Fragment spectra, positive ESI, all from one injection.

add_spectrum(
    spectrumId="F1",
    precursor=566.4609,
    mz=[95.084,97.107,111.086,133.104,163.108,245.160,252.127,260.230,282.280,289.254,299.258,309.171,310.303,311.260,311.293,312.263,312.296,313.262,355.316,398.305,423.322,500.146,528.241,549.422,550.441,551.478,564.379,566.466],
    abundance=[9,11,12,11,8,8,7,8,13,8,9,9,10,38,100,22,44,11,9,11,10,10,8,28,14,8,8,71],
    label=["","","","","","","","","C18H36NO+","C20H33O+","C18H35O3+","","","","C20H39O2+","","","","","","","","","","","","","C30H64NO8+ (precursor)"]
)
Ion formula C30H64NO8+; adduct and structure open. Likely class: Fatty Acyls. This scan alone may not settle the call. Retention 8.2 min.

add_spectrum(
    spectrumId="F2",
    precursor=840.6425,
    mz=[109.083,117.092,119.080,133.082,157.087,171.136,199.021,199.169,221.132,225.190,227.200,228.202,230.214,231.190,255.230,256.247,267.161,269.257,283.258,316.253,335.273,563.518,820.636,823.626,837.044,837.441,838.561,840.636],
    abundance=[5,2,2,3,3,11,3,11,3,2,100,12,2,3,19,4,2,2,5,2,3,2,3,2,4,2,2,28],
    label=["","","","","","C10H19O2+","","C12H23O2+","","","C14H27O2+","","","","C16H31O2+","","","","","","","","","","","","","C44H90NO13+ (precursor)"]
)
Ion C44H90NO13+, likely [M+NH4]+ of C44H86O13; structure open. Retention 9.0 min.
Candidates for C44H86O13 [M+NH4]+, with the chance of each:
CCCCCCCCCCCC(=O)OCCOCCOCCOCCOCCOCCOCCOCCOCCOCCOC(=O)CCCCCCCCCCC (45%)
CCCCCCCCCCCCCCCC(=O)OCCOCCOCCOCCOCCOCCOCCOCCOCCOCCOC(=O)CCCCCCC (8%)
CCCCCCCCCCCCCC(=O)OCCOCCOCCOCCOCCOCCOCCOCCOCCOCCOC(=O)CCCCCCCCC (in silico) (4%)
CCCCCCCCCCCCCCCC(=O)OCCOCCOCCOCCOCCOCCOCCOCCOCCOCCOC(=O)C(CC)CCCC (3%)
none of these (40%)

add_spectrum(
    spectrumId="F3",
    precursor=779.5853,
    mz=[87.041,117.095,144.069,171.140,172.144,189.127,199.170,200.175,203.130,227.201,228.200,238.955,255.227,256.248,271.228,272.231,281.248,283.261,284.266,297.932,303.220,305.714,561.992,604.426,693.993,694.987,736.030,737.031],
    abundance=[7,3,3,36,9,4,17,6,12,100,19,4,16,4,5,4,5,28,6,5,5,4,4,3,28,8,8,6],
    label=["","","","","","","C12H23O2+","","","C14H27O2+","","","","","C16H31O3+","","C18H33O2+","C18H35O2+","","","","","","","","","",""]
)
Ion C42H83O12+, likely [M+H]+ of C42H82O12; structure open. This ion alone may not settle the call. Retention 9.0 min.

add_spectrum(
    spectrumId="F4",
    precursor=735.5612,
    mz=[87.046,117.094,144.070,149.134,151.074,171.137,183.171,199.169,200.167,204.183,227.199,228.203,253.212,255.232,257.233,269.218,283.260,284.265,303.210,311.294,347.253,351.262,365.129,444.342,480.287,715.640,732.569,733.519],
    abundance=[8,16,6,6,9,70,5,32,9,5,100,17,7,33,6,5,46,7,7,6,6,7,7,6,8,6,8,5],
    label=["","","","","C9H11O2+","C10H19O2+","","C12H23O2+","","","C14H27O2+","","","C16H31O2+","","","C18H35O2+","","C23H27+","C20H39O2+","","","","","","","",""]
)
Tentative composition C40H79O11+. This ion alone may not settle the call. Retention 9.1 min.

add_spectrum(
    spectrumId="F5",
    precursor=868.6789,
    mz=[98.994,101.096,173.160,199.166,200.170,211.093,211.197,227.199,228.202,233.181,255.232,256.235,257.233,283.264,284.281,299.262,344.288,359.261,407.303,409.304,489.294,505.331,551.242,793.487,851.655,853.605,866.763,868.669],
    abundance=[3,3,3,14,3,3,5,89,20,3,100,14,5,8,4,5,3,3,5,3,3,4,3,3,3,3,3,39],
    label=["","","","","","","","C14H27O2+","","","C16H31O2+","","","C18H35O2+","","","","","","","","","","","","","","C46H94NO13+ (precursor)"]
)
Ion C46H94NO13+, likely [M+NH4]+ of C46H90O13; structure open. Likely class: Glycerolipids. Retention 9.4 min.
Candidates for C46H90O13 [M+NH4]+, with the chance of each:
CCCCCCCCCCCCCC(=O)OCCOCCOCCOCCOCCOCCOCCOCCOCCOCCOC(=O)CCCCCCCCCCC (in silico) (22%)
none of these (78%)

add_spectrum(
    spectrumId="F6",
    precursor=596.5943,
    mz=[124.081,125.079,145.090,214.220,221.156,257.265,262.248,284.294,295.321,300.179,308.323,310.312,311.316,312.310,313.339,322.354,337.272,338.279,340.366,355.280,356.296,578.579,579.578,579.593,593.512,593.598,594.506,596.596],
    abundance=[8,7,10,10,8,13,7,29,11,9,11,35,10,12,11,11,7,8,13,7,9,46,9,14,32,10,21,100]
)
Ion formula C38H78NO3+; adduct and structure open. This scan alone may not settle the call. Retention 9.8 min.

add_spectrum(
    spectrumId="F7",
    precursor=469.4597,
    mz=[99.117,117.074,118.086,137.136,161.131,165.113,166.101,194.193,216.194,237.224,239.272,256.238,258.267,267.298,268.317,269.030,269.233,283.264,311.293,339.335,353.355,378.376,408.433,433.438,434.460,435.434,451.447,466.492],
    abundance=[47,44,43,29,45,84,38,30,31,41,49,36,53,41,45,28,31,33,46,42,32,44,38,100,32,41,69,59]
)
Tentative composition C30H61O3+. Some main peaks are unassigned, so the spectrum may be mixed. Retention 9.8 min.

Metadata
Source: Homo sapiens
Acquired on: maXis
Preparation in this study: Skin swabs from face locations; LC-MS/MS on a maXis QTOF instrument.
Time: day 1, 8 hours after first use
Material: facial skin swab
Treatment: Colgate facial cleanser
Data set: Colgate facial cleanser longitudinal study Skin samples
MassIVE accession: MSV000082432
